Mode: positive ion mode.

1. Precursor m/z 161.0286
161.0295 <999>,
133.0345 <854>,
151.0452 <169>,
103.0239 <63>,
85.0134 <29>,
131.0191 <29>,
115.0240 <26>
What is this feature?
Likely magnesium adduct ion: MgC4H9O5+. Confidence 0.94. Retention 31 s.

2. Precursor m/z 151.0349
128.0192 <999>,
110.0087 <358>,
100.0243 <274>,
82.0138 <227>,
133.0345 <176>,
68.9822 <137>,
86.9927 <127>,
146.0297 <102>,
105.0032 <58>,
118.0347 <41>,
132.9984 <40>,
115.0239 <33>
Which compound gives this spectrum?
Likely magnesium adduct ion: MgC5H7N2O2+. Confidence 0.79. Retention 31 s.

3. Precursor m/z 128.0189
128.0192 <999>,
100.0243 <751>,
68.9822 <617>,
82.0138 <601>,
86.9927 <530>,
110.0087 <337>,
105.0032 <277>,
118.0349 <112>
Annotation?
Likely magnesium adduct ion: MgC3H6NO3+. Confidence 0.69. Retention 31 s.

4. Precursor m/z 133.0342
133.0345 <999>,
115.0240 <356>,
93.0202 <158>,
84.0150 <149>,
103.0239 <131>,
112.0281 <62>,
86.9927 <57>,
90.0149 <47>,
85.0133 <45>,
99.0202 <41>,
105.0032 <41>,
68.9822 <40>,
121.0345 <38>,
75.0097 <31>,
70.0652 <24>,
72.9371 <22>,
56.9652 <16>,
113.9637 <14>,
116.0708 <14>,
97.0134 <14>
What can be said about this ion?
Likely magnesium adduct ion: MgC3H9O4+. Confidence 0.71. Retention 32 s.

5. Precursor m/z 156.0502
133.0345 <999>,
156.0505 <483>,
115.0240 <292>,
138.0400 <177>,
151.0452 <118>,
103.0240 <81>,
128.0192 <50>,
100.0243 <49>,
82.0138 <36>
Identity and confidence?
Likely magnesium adduct ion: MgC5H10NO3+. Confidence 0.73. Retention 32 s.

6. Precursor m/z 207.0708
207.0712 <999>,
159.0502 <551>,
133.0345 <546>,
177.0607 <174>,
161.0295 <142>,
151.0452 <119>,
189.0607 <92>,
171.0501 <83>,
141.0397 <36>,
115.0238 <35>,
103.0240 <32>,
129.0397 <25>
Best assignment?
Neutral losses: H2O to 189.0607, CH2O to 177.0607, 2 H2O to 171.0501, C2H6O to 161.0295. Retention 32 s.

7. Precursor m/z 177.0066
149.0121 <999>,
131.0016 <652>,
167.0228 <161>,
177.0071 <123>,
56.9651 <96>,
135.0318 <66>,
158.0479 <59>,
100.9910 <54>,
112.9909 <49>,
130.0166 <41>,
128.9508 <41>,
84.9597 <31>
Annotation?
Likely calcium adduct ion: CaC4H9O5+. Confidence 0.97. Retention 32 s.

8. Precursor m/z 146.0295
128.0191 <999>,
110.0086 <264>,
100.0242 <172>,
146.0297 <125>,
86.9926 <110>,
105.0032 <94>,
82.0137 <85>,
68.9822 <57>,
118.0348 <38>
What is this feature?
Likely magnesium adduct ion: MgC3H8NO4+. Confidence 0.95. Retention 32 s.

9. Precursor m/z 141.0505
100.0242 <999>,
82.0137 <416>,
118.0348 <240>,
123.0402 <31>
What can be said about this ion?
Likely magnesium adduct ion: MgC4H9N2O2+. Confidence 0.66. Retention 32 s.

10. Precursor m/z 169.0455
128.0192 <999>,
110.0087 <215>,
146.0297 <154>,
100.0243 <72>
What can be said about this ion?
Likely magnesium adduct ion: MgC5H9N2O3+. Confidence 0.93. Retention 33 s.

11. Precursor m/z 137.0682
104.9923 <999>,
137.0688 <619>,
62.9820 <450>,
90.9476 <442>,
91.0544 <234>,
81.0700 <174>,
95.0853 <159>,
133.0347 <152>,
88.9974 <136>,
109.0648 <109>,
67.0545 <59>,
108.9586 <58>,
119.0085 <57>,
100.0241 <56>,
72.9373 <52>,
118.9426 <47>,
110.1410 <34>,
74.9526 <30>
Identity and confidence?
Fragments with one fitting formula: 67.0545 C5H7+. Retention 34 s.

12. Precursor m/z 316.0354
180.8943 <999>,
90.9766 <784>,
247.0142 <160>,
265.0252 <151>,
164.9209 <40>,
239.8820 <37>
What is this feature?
Likely inorganic or metal-containing ion. Confidence 0.80. Retention 34 s.

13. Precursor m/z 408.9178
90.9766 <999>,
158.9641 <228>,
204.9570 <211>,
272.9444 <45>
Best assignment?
Likely inorganic or metal-containing ion. Confidence 0.80. Retention 34 s.

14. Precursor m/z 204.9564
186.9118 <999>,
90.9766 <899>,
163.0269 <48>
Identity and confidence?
Likely inorganic or metal-containing ion. Confidence 0.65. Retention 35 s.

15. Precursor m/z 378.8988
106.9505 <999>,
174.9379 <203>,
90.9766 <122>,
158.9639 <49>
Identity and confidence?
Likely inorganic or metal-containing ion. Confidence 0.80. Retention 35 s.

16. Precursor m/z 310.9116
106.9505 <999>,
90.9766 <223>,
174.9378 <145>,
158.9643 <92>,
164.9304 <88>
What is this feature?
Likely inorganic or metal-containing ion. Confidence 0.80. Retention 35 s.

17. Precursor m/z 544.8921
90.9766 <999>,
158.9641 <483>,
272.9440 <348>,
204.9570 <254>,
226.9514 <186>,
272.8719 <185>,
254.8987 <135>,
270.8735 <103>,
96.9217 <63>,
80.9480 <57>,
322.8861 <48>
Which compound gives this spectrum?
Likely inorganic or metal-containing ion. Confidence 0.80. Retention 35 s.

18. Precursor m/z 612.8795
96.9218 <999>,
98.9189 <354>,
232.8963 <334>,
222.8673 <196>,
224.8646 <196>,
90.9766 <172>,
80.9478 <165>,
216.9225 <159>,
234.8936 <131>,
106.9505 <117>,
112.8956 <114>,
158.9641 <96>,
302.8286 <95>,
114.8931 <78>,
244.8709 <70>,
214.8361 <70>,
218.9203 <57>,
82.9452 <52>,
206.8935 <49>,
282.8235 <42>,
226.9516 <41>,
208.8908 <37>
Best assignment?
Likely inorganic or metal-containing ion. Confidence 0.80. Retention 35 s.

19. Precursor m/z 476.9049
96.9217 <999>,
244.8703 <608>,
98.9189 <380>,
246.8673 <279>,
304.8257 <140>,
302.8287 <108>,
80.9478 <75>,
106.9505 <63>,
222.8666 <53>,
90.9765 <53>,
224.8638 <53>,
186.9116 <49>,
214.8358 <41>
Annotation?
Likely inorganic or metal-containing ion. Confidence 0.80. Retention 35 s.

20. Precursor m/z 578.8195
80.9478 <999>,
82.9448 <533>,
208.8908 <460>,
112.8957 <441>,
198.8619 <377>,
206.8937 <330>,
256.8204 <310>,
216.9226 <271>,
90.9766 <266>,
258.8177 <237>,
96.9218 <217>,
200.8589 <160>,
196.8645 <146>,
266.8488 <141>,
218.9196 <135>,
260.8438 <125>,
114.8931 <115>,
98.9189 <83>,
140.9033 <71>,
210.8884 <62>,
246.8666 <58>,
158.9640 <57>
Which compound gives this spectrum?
Likely inorganic or metal-containing ion. Confidence 0.80. Retention 35 s.

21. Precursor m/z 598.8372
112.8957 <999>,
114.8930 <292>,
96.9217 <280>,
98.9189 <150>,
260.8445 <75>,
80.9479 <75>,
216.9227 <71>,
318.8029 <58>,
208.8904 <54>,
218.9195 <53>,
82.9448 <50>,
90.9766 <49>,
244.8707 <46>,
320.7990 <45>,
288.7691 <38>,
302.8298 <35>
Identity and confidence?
Likely inorganic or metal-containing ion. Confidence 0.80. Retention 36 s.

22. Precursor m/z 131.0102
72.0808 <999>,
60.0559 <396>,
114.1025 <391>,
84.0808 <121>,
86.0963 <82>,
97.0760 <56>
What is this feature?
No confident match or formula. Retention 36 s.

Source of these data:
Organism or sample type: Mandrillus sphinx
Acquired on: Q Exactive
Study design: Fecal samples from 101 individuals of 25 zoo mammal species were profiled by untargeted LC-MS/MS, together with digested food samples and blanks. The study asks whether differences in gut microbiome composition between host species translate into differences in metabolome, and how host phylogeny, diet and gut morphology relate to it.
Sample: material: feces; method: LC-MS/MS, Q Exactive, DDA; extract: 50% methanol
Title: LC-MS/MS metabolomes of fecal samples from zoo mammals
Keywords: Feces
